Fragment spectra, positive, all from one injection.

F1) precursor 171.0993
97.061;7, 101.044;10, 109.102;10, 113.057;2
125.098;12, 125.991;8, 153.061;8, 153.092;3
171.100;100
Ion formula probably C9H15O3+. A better scan would help confirm this. Observed at 135 s.

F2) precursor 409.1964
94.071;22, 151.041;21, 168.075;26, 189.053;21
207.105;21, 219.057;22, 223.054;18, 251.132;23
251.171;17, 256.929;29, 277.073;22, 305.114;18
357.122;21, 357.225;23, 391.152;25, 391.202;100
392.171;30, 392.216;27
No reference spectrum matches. No formula scored well. Precursor loses NH3 to 392.171. Observed at 138 s.

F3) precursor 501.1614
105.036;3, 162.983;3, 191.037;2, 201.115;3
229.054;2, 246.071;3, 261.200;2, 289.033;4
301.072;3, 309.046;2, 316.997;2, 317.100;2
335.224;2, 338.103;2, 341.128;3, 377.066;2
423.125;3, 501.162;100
Ion formula probably C20H30NaO13+. This ion alone may not settle the call. Observed at 133 s.

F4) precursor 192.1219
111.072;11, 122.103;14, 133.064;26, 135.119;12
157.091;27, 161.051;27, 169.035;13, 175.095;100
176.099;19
The ion is C8H18NO4+. A better scan would help confirm this. Much of the strong signal is not assigned to this ion. Observed at 156 s.

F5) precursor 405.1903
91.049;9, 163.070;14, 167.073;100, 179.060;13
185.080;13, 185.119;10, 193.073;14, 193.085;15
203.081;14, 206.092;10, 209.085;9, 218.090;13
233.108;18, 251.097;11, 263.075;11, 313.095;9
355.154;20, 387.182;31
Ion formula probably C22H29O7+. A better scan would help confirm this. Much of the strong signal is not assigned to this ion. Observed at 180 s.

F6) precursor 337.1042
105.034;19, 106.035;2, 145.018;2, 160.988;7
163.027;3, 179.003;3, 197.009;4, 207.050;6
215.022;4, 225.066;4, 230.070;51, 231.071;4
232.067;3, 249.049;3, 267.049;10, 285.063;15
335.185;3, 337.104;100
Likely Diethylene glycol dibenzoate, O=C(OCCOCCOC(=O)c1ccccc1)c1ccccc1 (C18H18O5, [M+Na]+). Observed at 195 s.
Ranked candidates for C18H18O5 [M+Na]+: Diethylene glycol dibenzoate, O=C(OCCOCCOC(=O)c1ccccc1)c1ccccc1, p=0.82; other, p=0.18
Assigned peaks: 337.104: C18H18NaO5+ precursor; 105.034: C7H5O+ benzoyl

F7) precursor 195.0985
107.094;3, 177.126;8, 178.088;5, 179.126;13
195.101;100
Ion formula probably C11H15O3+. A better scan would help confirm this. Observed at 147 s.

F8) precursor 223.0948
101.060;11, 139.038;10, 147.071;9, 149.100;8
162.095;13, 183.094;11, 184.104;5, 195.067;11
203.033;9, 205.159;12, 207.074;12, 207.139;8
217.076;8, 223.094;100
The ion is C10H16NaO4+. This ion alone may not settle the call. Observed at 199 s.

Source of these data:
Source given for the study: environmental samples
Instrument: maXis
Study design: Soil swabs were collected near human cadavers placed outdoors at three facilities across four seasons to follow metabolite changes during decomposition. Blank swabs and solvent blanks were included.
Setting: semi-arid steppe facility
Material: soil swab near human cadaver
Method: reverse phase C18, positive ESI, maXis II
Treatment: cadaver decomposition
Dataset: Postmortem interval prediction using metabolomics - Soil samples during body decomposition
